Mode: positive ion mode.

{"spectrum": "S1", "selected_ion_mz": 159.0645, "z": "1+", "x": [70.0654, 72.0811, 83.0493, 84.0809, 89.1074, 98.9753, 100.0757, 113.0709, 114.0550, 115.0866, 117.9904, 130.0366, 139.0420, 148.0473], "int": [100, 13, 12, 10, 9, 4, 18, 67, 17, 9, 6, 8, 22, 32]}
By mass alone: 114.0550 C5H8NO2+, 113.0709 C5H9N2O+, 83.0493 C5H7O+. Retention 14 s.

{"spectrum": "S2", "selected_ion_mz": 363.1271, "z": "1+", "x": [54.0716, 69.0340, 75.0498, 81.0338, 86.0967, 97.0288, 101.0709, 127.0391, 129.1027, 177.0623, 187.1443, 203.1210, 363.1268], "int": [4, 7, 5, 8, 39, 6, 7, 6, 6, 7, 21, 7, 100], "assignment": ["", "C4H5O+", "", "C5H5O+", "C5H12N+", "C5H5O2+", "C4H9N2O+", "C6H7O3+", "C6H13N2O+", "C4H9N4O4+", "", "", "C14H20N4NaO6+ precursor"]}
Best ion formula, uncertain: C14H20N4NaO6+. Another ion of the same compound would help confirm this. Estimated probability 0.51. Retention 30 s.

{"spectrum": "S3", "selected_ion_mz": 187.1116, "z": "1+", "x": [81.0701, 83.0856, 88.0216, 117.0705, 131.0859, 133.0648, 141.0704, 143.0860, 145.0652, 145.1014, 159.0809, 159.1172, 169.1014, 187.1119], "int": [3, 7, 34, 4, 11, 3, 4, 3, 23, 25, 3, 22, 17, 100], "assignment": ["C6H9+", "C6H11+", "", "C9H9+ loss of C4H6O", "C10H11+ loss of C3H4O", "C9H9O+ loss of C4H6", "C11H9+ loss of C2H6O", "C11H11+ loss of C2H4O", "C10H9O+ loss of C3H6", "C11H13+ loss of C2H2O", "C11H11O+ loss of C2H4", "C12H15+ loss of CO", "C13H13+ loss of H2O", "C13H15O+ precursor"]}
The ion is C13H15O+. Estimated probability 0.99. Retention 224 s.

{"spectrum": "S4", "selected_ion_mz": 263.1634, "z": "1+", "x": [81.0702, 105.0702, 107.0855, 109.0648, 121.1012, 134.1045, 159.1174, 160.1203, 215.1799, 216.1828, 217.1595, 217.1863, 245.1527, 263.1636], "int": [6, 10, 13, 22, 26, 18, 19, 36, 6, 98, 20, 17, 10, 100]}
Best ion formula, uncertain: C16H23O3+. Another ion of the same compound would help confirm this. Retention 245 s.

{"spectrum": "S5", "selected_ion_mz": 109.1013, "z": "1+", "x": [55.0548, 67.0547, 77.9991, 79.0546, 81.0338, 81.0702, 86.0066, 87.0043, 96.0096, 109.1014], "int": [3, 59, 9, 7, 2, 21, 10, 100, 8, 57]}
The ion is C8H13+. Retention 287 s.

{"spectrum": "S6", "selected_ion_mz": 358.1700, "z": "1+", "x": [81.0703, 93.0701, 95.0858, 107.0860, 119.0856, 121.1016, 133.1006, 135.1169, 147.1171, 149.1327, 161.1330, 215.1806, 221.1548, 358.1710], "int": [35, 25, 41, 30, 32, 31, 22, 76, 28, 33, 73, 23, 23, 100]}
By mass alone: 161.1330 C12H17+, 149.1327 C11H17+, 147.1171 C11H15+, 135.1169 C10H15+, 133.1006 C10H13+, 121.1016 C9H13+, 119.0856 C9H11+, 107.0860 C8H11+, 95.0858 C7H11+, 93.0701 C7H9+, 81.0703 C6H9+. Retention 329 s.

{"spectrum": "S7", "selected_ion_mz": 363.1913, "z": "1+", "x": [86.9379, 90.9770, 154.1673, 179.0707, 198.0649, 363.1918], "int": [7, 7, 7, 100, 6, 59], "assignment": ["", "", "", "C10H11O3+", "", "C19H27N2O5+ precursor"]}
Best ion formula, uncertain: C19H27N2O5+. Estimated probability 0.83. Retention 336 s.
Ranked candidates for C19H26N2O5 [M+H]+: COc1ccc(C(=O)N2CCN(C(=O)C3CCCO3)CC2)c(OC)c1C: 0.11; COc1cc(C(=O)N2CCN(C(=O)C3CCCO3)CC2)c(OC)cc1C: 0.05; none of these: 0.84

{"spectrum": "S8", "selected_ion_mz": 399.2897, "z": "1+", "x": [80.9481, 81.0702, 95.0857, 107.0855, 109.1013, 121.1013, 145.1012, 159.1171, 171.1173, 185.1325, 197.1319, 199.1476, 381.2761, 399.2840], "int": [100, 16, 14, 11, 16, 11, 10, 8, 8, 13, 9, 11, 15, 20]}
The ion is C26H39O3+. Retention 341 s.

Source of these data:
Organism or sample type: Rattus norvegicus
Acquired on: Q Exactive
Preparation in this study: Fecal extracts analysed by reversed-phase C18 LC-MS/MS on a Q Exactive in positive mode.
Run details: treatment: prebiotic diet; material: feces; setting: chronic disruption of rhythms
Title: ONR Primary - Rat - fecal
